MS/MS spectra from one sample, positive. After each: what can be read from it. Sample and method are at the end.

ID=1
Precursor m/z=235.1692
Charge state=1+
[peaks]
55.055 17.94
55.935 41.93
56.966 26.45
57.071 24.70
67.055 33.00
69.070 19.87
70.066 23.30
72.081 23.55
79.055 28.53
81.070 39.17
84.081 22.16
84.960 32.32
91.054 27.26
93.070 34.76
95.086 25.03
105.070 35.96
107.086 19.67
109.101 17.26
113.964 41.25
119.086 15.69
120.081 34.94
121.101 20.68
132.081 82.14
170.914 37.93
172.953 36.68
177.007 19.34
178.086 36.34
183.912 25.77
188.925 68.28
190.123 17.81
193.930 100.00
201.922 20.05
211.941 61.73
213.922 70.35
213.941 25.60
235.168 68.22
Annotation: Low-mass fragments fit 121.101 C9H13+, 119.086 C9H11+, 109.101 C8H13+, 107.086 C8H11+, 105.070 C8H9+, 95.086 C7H11+, 93.070 C7H9+, 91.054 C7H7+, 84.081 C5H10N+, 81.070 C6H9+, 79.055 C6H7+, 72.081 C4H10N+, 70.066 C4H8N+, 69.070 C5H9+, 67.055 C5H7+, 57.071 C4H9+, 55.055 C4H7+. Possible markers: 91.054 (benzyl or tropylium), 84.081 (lysine or pipecolate immonium), 70.066 (proline immonium). No confident formula. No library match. Retention time: 100 s.

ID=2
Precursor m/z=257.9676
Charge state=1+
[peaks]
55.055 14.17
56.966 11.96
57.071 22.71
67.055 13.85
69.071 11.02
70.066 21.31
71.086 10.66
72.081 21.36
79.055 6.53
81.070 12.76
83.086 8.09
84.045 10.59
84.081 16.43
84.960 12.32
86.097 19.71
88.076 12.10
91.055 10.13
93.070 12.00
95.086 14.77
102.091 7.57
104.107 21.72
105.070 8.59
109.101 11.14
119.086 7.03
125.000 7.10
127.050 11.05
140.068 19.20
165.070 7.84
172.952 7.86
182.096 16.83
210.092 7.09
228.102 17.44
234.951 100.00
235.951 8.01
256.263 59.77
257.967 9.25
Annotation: Reads as inorganic or metal-containing ion. A better scan would help confirm this. Confidence 0.76. Retention time: 98 s.

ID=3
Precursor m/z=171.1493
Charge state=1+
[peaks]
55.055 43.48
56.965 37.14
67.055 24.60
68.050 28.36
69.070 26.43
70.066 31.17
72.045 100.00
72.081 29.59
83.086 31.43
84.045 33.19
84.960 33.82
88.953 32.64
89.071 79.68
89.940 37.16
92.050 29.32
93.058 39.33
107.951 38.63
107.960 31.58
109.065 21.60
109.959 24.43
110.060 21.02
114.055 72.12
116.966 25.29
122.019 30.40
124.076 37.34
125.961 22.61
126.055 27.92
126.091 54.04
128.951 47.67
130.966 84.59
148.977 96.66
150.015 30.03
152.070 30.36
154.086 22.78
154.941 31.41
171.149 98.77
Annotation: Tentative composition C9H19N2O+. A better scan would help confirm this. Retention time: 95 s.

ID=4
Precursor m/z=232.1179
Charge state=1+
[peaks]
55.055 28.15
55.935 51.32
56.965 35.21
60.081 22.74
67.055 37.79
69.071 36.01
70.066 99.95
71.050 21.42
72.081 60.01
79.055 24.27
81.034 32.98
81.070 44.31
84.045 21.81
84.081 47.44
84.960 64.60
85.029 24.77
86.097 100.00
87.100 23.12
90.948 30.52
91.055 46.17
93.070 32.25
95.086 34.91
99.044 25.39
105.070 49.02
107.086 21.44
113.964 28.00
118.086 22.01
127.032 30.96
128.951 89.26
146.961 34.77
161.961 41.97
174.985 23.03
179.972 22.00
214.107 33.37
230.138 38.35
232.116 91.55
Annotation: Mass differences fit H2O to 214.107, C6H10O5 to 70.066. Low-mass fragments fit 118.086 C5H12NO2+, 99.044 C5H7O2+, 95.086 C7H11+, 93.070 C7H9+, 86.097 C5H12N+, 85.029 C4H5O2+, 84.081 C5H10N+, 84.045 C4H6NO+, 81.070 C6H9+, 81.034 C5H5O+, 79.055 C6H7+, 72.081 C4H10N+, 71.050 C4H7O+, 70.066 C4H8N+, 69.071 C5H9+, 67.055 C5H7+, 60.081 C3H10N+, 55.055 C4H7+. Possible markers: 86.097 (leucine or isoleucine immonium), 85.029 (the acylcarnitine marker), 84.081 (lysine or pipecolate immonium). No confident formula. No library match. Retention time: 95 s.

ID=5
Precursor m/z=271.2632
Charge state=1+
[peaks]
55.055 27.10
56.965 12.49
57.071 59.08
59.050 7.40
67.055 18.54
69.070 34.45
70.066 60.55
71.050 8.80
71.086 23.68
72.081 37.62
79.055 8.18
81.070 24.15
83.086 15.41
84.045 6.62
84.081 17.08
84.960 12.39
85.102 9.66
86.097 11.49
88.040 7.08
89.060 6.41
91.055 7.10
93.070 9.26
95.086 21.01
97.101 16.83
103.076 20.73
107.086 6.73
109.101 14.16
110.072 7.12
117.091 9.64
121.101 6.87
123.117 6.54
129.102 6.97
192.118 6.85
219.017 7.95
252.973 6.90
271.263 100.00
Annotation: Low-mass fragments fit 117.091 C6H13O2+, 103.076 C5H11O2+, 97.101 C7H13+, 89.060 C4H9O2+, 85.102 C6H13+, 83.086 C6H11+, 71.086 C5H11+, 71.050 C4H7O+, 70.066 C4H8N+, 69.070 C5H9+, 67.055 C5H7+, 59.050 C3H7O+, 57.071 C4H9+, 55.055 C4H7+. Possible markers: 70.066 (proline immonium). No confident formula. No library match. Retention time: 103 s.

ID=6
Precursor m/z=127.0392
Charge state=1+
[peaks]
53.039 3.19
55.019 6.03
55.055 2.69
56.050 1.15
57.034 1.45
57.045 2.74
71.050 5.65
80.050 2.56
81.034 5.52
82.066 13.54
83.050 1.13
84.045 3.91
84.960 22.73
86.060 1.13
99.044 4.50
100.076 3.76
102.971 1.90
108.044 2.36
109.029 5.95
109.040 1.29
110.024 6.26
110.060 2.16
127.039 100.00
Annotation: Tentative composition C6H7O3+. A better scan would help confirm this. Retention time: 95 s.

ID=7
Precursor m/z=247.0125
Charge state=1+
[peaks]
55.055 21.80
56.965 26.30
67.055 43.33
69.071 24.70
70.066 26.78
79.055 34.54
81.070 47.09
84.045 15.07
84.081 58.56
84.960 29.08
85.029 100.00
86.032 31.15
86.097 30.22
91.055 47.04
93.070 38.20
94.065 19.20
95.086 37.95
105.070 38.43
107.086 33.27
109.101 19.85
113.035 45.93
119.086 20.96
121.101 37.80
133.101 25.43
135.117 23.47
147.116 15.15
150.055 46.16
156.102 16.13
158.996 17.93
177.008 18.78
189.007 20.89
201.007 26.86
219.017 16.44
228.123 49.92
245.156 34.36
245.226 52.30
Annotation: Mass differences fit CH2O2 to 201.007, C6H10O5 to 84.960. Low-mass fragments fit 113.035 C4H5N2O2+, 94.065 C6H8N+, 85.029 C4H5O2+, 84.045 C4H6NO+, 67.055 C5H7+, 55.055 C4H7+. Possible markers: 84.045 (glutamate or glutamine fragment). No confident formula. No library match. Retention time: 104 s.

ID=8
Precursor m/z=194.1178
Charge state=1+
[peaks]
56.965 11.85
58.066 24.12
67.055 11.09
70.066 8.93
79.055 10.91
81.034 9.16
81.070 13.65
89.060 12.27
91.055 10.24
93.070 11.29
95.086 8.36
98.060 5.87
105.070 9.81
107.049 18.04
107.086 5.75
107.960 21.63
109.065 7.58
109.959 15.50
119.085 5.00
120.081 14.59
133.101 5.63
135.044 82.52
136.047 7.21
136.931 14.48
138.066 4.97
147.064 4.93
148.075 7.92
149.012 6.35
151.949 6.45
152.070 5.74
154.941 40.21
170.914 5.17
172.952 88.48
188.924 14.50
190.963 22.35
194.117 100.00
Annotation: Likely formula C11H15NO2 ([M+H]+, ion C11H16NO2+). Confidence 0.83. Retention time: 99 s.
Peak assignments: 58.066: C3H8N+ loss of C8H8O2; 67.055: C5H7+ loss of C6H9NO2; 70.066: C4H8N+ loss of C7H8O2; 79.055: C6H7+ loss of C5H9NO2; 81.034: C5H5O+ loss of C6H11NO; 81.070: C6H9+ loss of C5H7NO2; 91.055: C7H7+ loss of C4H9NO2; 93.070: C7H9+ loss of C4H7NO2; 95.086: C7H11+ loss of C4H5NO2; 98.060: C5H8NO+ loss of C6H8O; 105.070: C8H9+ loss of C3H7NO2; 107.049: C7H7O+ loss of C4H9NO; 107.086: C8H11+ loss of C3H5NO2; 109.065: C7H9O+ loss of C4H7NO; 119.085: C9H11+ loss of C2H5NO2; 120.081: C8H10N+ loss of C3H6O2; 133.101: C10H13+ loss of CH3NO2; 135.044: C8H7O2+ loss of C3H9N; 148.075: C9H10NO+ loss of C2H6O; 152.070: C8H10NO2+ loss of C3H6; 194.117: C11H16NO2+ (precursor)

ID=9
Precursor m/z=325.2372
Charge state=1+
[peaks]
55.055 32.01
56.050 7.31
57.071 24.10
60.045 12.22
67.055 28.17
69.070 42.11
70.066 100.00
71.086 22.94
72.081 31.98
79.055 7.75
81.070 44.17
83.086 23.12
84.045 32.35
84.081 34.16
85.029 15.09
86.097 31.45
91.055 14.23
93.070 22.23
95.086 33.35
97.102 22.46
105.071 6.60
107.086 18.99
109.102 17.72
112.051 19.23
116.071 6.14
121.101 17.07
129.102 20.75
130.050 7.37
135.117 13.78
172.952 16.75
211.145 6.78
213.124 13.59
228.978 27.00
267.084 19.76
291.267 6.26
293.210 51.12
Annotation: Low-mass fragments fit 135.117 C10H15+, 121.101 C9H13+, 116.071 C5H10NO2+, 112.051 C4H6N3O+, 109.102 C8H13+, 107.086 C8H11+, 105.071 C8H9+, 97.102 C7H13+, 95.086 C7H11+, 93.070 C7H9+, 91.055 C7H7+, 86.097 C5H12N+, 85.029 C4H5O2+, 84.081 C5H10N+, 84.045 C4H6NO+, 83.086 C6H11+, 81.070 C6H9+, 79.055 C6H7+, 72.081 C4H10N+, 71.086 C5H11+, 70.066 C4H8N+, 69.070 C5H9+, 67.055 C5H7+, 60.045 C2H6NO+, 57.071 C4H9+, 56.050 C3H6N+, 55.055 C4H7+. Possible markers: 86.097 (leucine or isoleucine immonium), 84.081 (lysine or pipecolate immonium), 84.045 (glutamate or glutamine fragment). No confident formula. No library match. Retention time: 101 s.

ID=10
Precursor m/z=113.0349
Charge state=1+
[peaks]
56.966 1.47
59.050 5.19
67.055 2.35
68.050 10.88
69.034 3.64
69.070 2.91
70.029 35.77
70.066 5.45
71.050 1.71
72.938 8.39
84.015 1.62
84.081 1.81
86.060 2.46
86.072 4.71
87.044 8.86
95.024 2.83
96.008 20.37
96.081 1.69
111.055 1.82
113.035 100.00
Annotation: Tentatively Uracil, O=c1cc[nH]c(=O)[nH]1 (C4H4N2O2, [M+H]+). Likely class: Diazines. Confidence 0.57. Retention time: 104 s.
Possible structures for C4H4N2O2 [M+H]+ (probability): Uracil, O=c1cc[nH]c(=O)[nH]1: 57%; not listed: 43%
Peak assignments: 70.029: C3H4NO+ loss of HNCO; 95.024: C4H3N2O+ loss of H2O; 96.008: C4H2NO2+ loss of NH3; 113.035: C4H5N2O2+ (precursor)

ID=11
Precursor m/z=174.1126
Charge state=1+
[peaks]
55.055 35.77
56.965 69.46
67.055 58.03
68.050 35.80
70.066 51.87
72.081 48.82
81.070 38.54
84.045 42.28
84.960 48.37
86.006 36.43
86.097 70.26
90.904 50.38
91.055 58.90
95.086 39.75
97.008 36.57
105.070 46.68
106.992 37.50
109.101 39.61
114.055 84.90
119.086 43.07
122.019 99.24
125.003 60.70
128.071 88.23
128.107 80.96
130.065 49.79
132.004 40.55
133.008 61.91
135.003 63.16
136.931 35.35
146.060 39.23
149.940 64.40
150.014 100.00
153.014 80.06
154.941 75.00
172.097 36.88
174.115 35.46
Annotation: Tentative composition C8H16NO3+. A better scan would help confirm this. Retention time: 97 s.

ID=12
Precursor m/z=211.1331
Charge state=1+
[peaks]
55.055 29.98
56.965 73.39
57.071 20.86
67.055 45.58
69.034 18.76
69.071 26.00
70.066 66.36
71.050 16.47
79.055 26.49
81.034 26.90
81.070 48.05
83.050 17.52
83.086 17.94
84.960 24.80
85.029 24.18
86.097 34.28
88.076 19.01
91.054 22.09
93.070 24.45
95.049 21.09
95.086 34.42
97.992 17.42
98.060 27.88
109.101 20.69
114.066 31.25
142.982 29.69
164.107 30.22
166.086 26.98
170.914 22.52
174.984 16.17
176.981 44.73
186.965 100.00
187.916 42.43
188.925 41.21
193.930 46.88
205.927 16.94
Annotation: Low-mass fragments fit 109.101 C8H13+, 95.086 C7H11+, 95.049 C6H7O+, 93.070 C7H9+, 91.054 C7H7+, 88.076 C4H10NO+, 86.097 C5H12N+, 85.029 C4H5O2+, 83.086 C6H11+, 83.050 C5H7O+, 81.070 C6H9+, 81.034 C5H5O+, 79.055 C6H7+, 71.050 C4H7O+, 69.071 C5H9+, 69.034 C4H5O+, 67.055 C5H7+, 57.071 C4H9+, 55.055 C4H7+. Possible markers: 91.054 (benzyl or tropylium), 86.097 (leucine or isoleucine immonium). No confident formula. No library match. Retention time: 101 s.

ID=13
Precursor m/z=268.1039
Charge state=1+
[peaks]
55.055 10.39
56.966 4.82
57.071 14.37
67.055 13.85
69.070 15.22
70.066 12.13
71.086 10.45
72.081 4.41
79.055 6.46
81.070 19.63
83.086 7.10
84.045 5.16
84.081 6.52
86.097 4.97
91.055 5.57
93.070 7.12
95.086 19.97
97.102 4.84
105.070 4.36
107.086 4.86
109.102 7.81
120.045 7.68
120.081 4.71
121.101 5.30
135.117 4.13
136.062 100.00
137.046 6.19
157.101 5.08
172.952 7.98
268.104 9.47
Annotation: [M+H]+ of C10H13N5O4; a weak lead is Adenosine, Nc1ncnc2c1ncn2C1OC(CO)C(O)C1O or something close to it. Confidence 0.58. Retention time: 97 s.
Possible structures for C10H13N5O4 [M+H]+ (probability): Adenosine, Nc1ncnc2c1ncn2C1OC(CO)C(O)C1O: 19%; 2-(hydroxymethyl)-5-(2-imino-1H-purin-9-yl)oxolane-3,4-diol, N=c1nc2c(c[nH]1)ncn2C1OC(CO)C(O)C1O: 6%; 2-(6-aminopurin-9-yl)oxane-3,4,5-triol, Nc1ncnc2c1ncn2C1OCC(O)C(O)C1O: 3%; not listed: 72%
Peak assignments: 55.055: C4H7+; 57.071: C4H9+; 67.055: C5H7+; 69.070: C5H9+ loss of C5H5N5O4; 70.066: C4H8N+ loss of C6H6N4O4; 71.086: C5H11+ loss of C5H3N5O4; 72.081: C4H10N+ loss of C6H4N4O4; 79.055: C6H7+ loss of C4H7N5O4; 81.070: C6H9+ loss of C4H5N5O4; 83.086: C6H11+ loss of C4H3N5O4; 84.045: C4H6NO+ loss of C6H8N4O3; 84.081: C5H10N+ loss of C5H4N4O4; 91.055: C7H7+ loss of C3H7N5O4; 93.070: C7H9+ loss of C3H5N5O4; 95.086: C7H11+ loss of C3H3N5O4; 97.102: C7H13+ loss of C3HN5O4; 120.045: C7H6NO+ loss of C3H8N4O3; 120.081: C8H10N+ loss of C2H4N4O4; 136.062: C5H6N5+ loss of C5H8O4; 137.046: C5H5N4O+ loss of C5H9NO3; 268.104: C10H14N5O4+ (precursor)

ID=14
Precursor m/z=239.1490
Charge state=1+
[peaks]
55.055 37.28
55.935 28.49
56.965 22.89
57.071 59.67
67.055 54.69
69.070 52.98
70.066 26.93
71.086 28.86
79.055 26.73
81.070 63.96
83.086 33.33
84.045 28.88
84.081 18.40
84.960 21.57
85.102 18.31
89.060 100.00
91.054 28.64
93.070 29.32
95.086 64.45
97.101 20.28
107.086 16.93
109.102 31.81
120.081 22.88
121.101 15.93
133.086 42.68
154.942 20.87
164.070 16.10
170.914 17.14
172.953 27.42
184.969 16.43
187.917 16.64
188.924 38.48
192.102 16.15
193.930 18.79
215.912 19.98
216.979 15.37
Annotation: Low-mass fragments fit 120.081 C8H10N+, 89.060 C4H9O2+, 85.102 C6H13+, 84.081 C5H10N+, 84.045 C4H6NO+, 79.055 C6H7+, 71.086 C5H11+, 70.066 C4H8N+, 67.055 C5H7+, 57.071 C4H9+, 55.055 C4H7+. Possible markers: 120.081 (phenylalanine immonium), 89.060 (polyethylene glycol unit), 84.081 (lysine or pipecolate immonium). No confident formula. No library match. Retention time: 101 s.

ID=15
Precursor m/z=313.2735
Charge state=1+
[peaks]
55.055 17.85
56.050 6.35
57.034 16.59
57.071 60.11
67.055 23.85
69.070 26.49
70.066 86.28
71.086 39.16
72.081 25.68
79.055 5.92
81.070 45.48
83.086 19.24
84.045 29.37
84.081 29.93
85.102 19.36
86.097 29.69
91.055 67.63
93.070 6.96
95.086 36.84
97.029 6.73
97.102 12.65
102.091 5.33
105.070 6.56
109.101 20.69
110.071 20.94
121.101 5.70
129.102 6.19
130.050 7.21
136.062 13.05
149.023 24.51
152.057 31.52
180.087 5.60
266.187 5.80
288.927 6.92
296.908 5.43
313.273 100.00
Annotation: Low-mass fragments fit 110.071 C5H8N3+, 109.101 C8H13+, 105.070 C8H9+, 97.102 C7H13+, 97.029 C5H5O2+, 95.086 C7H11+, 93.070 C7H9+, 91.055 C7H7+, 86.097 C5H12N+, 85.102 C6H13+, 84.081 C5H10N+, 84.045 C4H6NO+, 83.086 C6H11+, 81.070 C6H9+, 79.055 C6H7+, 72.081 C4H10N+, 71.086 C5H11+, 70.066 C4H8N+, 69.070 C5H9+, 67.055 C5H7+, 57.071 C4H9+, 57.034 C3H5O+, 56.050 C3H6N+, 55.055 C4H7+. Possible markers: 110.071 (histidine immonium), 91.055 (benzyl or tropylium), 86.097 (leucine or isoleucine immonium). No confident formula. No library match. Retention time: 100 s.

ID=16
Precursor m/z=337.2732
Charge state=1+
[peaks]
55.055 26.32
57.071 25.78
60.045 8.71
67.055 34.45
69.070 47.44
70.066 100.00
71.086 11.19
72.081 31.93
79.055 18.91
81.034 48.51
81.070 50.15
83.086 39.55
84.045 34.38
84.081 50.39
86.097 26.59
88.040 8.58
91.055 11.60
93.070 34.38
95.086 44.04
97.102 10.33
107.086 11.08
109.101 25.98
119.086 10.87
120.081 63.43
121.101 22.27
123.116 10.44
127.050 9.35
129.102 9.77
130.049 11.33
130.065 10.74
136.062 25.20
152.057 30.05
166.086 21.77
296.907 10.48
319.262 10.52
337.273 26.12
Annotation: Low-mass fragments fit 130.065 C9H8N+, 127.050 C5H7N2O2+, 123.116 C9H15+, 121.101 C9H13+, 120.081 C8H10N+, 119.086 C9H11+, 109.101 C8H13+, 107.086 C8H11+, 97.102 C7H13+, 95.086 C7H11+, 93.070 C7H9+, 91.055 C7H7+, 88.040 C3H6NO2+, 86.097 C5H12N+, 84.081 C5H10N+, 84.045 C4H6NO+, 83.086 C6H11+, 81.070 C6H9+, 81.034 C5H5O+, 79.055 C6H7+, 72.081 C4H10N+, 71.086 C5H11+, 70.066 C4H8N+, 69.070 C5H9+, 67.055 C5H7+, 60.045 C2H6NO+, 57.071 C4H9+, 55.055 C4H7+. Possible markers: 120.081 (phenylalanine immonium), 86.097 (leucine or isoleucine immonium), 84.081 (lysine or pipecolate immonium). No confident formula. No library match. Retention time: 96 s.

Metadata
Species: Mus musculus
Instrument: Q Exactive Plus
Sample: health: acute Chagas disease; time: 17 days after infection; strain: C3H/HeJ; material: liver; method: C8 column, positive mode, Q Exactive Plus; treatment: infected, benznidazole
Title: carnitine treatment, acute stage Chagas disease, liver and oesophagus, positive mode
